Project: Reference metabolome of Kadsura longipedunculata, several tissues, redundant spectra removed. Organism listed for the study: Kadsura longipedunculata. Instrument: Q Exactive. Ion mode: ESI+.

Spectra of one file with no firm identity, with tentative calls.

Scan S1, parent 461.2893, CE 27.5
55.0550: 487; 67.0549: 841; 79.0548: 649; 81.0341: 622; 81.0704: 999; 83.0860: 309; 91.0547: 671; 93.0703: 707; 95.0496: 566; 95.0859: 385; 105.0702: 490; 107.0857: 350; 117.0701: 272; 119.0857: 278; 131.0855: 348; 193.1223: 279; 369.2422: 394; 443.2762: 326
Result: Small ions: 131.0855 C10H11+, 119.0857 C9H11+, 117.0701 C9H9+, 107.0857 C8H11+, 105.0702 C8H9+, 95.0859 C7H11+, 95.0496 C6H7O+, 93.0703 C7H9+, 91.0547 C7H7+, 83.0860 C6H11+, 81.0704 C6H9+, 81.0341 C5H5O+.

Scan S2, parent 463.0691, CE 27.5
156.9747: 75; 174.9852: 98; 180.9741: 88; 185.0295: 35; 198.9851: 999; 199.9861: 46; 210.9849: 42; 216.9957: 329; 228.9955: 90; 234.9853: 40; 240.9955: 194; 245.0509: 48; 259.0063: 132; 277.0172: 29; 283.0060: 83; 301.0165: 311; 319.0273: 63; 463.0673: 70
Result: Formula candidates: C15H20NaO15+ (97% of fragment height). Mass differences fit C6H10O5 to 301.0165.

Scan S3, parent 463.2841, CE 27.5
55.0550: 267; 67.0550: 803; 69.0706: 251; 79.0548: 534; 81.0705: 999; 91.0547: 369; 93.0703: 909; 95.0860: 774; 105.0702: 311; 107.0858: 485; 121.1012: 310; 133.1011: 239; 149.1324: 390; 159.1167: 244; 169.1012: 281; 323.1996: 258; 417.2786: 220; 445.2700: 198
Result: Mass differences fit CH2O2 to 417.2786. Small ions: 169.1012 C13H13+, 159.1167 C12H15+, 149.1324 C11H17+, 133.1011 C10H13+, 121.1012 C9H13+, 107.0858 C8H11+, 105.0702 C8H9+, 95.0860 C7H11+, 93.0703 C7H9+, 91.0547 C7H7+, 81.0705 C6H9+.

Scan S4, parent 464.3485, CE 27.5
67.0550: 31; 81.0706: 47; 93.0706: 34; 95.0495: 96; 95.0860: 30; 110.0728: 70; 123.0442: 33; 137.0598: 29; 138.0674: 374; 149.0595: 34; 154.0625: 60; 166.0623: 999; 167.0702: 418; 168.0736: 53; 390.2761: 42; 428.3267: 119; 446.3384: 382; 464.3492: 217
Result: Mass differences fit H2O to 446.3384, 2 H2O to 428.3267. Small ions: 95.0495 C6H7O+.

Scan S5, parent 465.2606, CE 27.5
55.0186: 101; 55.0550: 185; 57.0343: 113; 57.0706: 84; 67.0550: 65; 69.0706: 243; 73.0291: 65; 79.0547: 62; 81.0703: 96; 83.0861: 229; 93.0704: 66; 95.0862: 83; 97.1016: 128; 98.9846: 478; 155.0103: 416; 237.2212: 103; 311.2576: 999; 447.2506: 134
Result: Tentatively the lipid LPG 16:1 (C22H43O9P, [M+H-H2O]+). Confidence 0.59.
Peak assignments: 55.0186: C3H3O+; 55.0550: C4H7+; 57.0343: C3H5O+; 57.0706: C4H9+; 67.0550: C5H7+; 69.0706: C5H9+; 73.0291: C3H5O2+; 79.0547: C6H7+; 81.0703: C6H9+; 83.0861: C6H11+; 93.0704: C7H9+; 95.0862: C7H11+; 97.1016: C7H13+; 98.9846: H4O4P+; 155.0103: C3H8O5P+; 237.2212: C16H29O+; 311.2576: C19H35O3+; 447.2506: C22H40O7P+

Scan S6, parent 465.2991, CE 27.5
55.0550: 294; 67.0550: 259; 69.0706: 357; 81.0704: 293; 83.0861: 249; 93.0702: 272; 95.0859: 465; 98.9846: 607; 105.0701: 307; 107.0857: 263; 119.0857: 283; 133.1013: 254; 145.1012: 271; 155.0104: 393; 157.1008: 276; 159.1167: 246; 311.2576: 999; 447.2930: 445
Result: Small ions: 159.1167 C12H15+, 157.1008 C12H13+, 145.1012 C11H13+, 133.1013 C10H13+, 119.0857 C9H11+, 107.0857 C8H11+, 105.0701 C8H9+, 95.0859 C7H11+, 93.0702 C7H9+, 81.0704 C6H9+.

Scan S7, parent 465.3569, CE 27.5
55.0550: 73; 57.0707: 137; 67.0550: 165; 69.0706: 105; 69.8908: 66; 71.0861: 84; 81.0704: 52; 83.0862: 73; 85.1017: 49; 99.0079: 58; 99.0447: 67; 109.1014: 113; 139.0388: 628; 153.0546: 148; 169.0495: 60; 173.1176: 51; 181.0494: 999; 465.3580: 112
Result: Ion C28H49O5+, likely [M+H]+ of C28H48O5; structure open. Confidence 0.79.
Peak assignments: 55.0550: C4H7+; 57.0707: C4H9+; 67.0550: C5H7+; 69.0706: C5H9+; 71.0861: C5H11+; 81.0704: C6H9+; 83.0862: C6H11+; 85.1017: C6H13+; 99.0079: C4H3O3+; 99.0447: C5H7O2+; 109.1014: C8H13+; 139.0388: C7H7O3+; 153.0546: C8H9O3+; 169.0495: C8H9O4+; 173.1176: C9H17O3+; 181.0494: C9H9O4+; 465.3580: C28H49O5+ precursor

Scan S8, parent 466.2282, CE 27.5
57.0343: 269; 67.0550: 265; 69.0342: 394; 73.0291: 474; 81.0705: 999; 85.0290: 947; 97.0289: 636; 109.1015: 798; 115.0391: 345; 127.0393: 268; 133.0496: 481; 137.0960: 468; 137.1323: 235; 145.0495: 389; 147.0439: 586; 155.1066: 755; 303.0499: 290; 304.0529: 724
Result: Ion C20H36NO11+, likely [M+NH4]+ of C20H32O11; structure open. Confidence 0.78.
Peak assignments: 57.0343: C3H5O+; 67.0550: C5H7+; 69.0342: C4H5O+; 73.0291: C3H5O2+; 81.0705: C6H9+; 85.0290: C4H5O2+; 97.0289: C5H5O2+; 109.1015: C8H13+; 115.0391: C5H7O3+; 127.0393: C6H7O3+; 133.0496: C5H9O4+; 137.0960: C9H13O+; 137.1323: C10H17+; 145.0495: C6H9O4+; 147.0439: C9H7O2+; 155.1066: C9H15O2+

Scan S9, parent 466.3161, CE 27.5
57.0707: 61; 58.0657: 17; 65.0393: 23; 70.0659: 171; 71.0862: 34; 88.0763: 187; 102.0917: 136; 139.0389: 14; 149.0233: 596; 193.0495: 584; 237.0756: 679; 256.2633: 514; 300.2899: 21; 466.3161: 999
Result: Formula candidates: C26H44NO6+ (76% of fragment height). If C26H44NO6+: main product ions: 256.2633 C16H34NO+, 237.0756 C12H13O5+, 193.0495 C10H9O4+, 149.0233 C8H5O3+, 102.0917 C5H12NO+, 88.0763 C4H10NO+, 71.0862 C5H11+, 70.0659 C4H8N+, 57.0707 C4H9+.

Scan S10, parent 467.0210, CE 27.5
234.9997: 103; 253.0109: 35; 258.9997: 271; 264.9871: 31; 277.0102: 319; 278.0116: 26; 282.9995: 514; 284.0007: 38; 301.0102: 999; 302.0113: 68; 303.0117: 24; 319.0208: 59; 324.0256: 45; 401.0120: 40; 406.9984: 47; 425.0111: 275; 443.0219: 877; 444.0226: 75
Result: Formula candidates: C18H15N2O9S2+ (89% of fragment height). Mass differences fit C2H2O to 425.0111.

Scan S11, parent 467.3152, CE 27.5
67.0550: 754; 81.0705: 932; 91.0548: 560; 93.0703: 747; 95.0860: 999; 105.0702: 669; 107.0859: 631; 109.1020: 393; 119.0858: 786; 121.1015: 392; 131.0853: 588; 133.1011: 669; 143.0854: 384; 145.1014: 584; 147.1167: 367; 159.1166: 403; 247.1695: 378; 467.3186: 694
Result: Formula candidates: C30H43O4+ (86% of fragment height). If C30H43O4+: assigned ions: 247.1695 C16H23O2+, 159.1166 C12H15+, 147.1167 C11H15+, 145.1014 C11H13+, 143.0854 C11H11+, 133.1011 C10H13+, 131.0853 C10H11+, 121.1015 C9H13+, 119.0858 C9H11+, 109.1020 C8H13+, 107.0859 C8H11+, 105.0702 C8H9+, 95.0860 C7H11+, 93.0703 C7H9+, 91.0548 C7H7+, 81.0705 C6H9+, 67.0550 C5H7+.

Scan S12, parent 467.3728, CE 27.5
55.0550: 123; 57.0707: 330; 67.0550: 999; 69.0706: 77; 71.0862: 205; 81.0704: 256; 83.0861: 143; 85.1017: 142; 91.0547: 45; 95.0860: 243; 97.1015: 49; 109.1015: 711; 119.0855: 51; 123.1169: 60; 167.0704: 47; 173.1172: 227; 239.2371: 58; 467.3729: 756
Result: Ion formula probably C28H51O5+. Confidence 0.81.
Peak assignments: 55.0550: C4H7+; 57.0707: C4H9+; 67.0550: C5H7+; 69.0706: C5H9+; 71.0862: C5H11+; 81.0704: C6H9+; 83.0861: C6H11+; 85.1017: C6H13+; 91.0547: C7H7+; 95.0860: C7H11+; 97.1015: C7H13+; 109.1015: C8H13+; 119.0855: C9H11+; 123.1169: C9H15+; 167.0704: C9H11O3+; 173.1172: C9H17O3+; 239.2371: C16H31O+; 467.3729: C28H51O5+ precursor

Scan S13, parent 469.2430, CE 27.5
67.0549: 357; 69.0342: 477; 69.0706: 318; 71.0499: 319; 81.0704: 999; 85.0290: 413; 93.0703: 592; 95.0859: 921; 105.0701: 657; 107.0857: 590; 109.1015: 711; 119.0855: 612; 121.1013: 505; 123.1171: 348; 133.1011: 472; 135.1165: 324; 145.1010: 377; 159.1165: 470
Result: Ion C24H37O9+, likely [M+H]+ of C24H36O9; structure open. Confidence 0.81.
Peak assignments: 67.0549: C5H7+; 69.0342: C4H5O+; 69.0706: C5H9+; 71.0499: C4H7O+; 81.0704: C6H9+; 85.0290: C4H5O2+; 93.0703: C7H9+; 95.0859: C7H11+; 105.0701: C8H9+; 107.0857: C8H11+; 109.1015: C8H13+; 119.0855: C9H11+; 121.1013: C9H13+; 123.1171: C9H15+; 133.1011: C10H13+; 135.1165: C10H15+; 145.1010: C11H13+; 159.1165: C12H15+

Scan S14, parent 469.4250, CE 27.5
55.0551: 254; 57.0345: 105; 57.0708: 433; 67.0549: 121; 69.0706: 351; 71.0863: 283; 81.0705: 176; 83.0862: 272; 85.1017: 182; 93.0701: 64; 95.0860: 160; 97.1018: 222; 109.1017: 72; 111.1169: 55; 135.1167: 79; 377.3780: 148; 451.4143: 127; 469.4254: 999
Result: Likely the lipid MG 26:1 (C29H56O4, [M+H]+). Confidence 0.85.
Peak assignments: 55.0551: C4H7+; 57.0345: C3H5O+; 57.0708: C4H9+; 67.0549: C5H7+; 69.0706: C5H9+; 71.0863: C5H11+; 81.0705: C6H9+; 83.0862: C6H11+; 85.1017: C6H13+; 93.0701: C7H9+; 95.0860: C7H11+; 97.1018: C7H13+; 109.1017: C8H13+; 111.1169: C8H15+; 135.1167: C10H15+; 377.3780: C26H49O+; 451.4143: C29H55O3+; 469.4254: C29H57O4+ precursor

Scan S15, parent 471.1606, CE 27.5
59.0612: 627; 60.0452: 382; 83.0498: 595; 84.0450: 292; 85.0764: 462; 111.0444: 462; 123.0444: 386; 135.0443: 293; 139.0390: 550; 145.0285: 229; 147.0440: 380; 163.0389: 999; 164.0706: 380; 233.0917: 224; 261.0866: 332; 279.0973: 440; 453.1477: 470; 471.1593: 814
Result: Small ions: 139.0390 C7H7O3+, 123.0444 C7H7O2+, 111.0444 C6H7O2+, 85.0764 C4H9N2+.
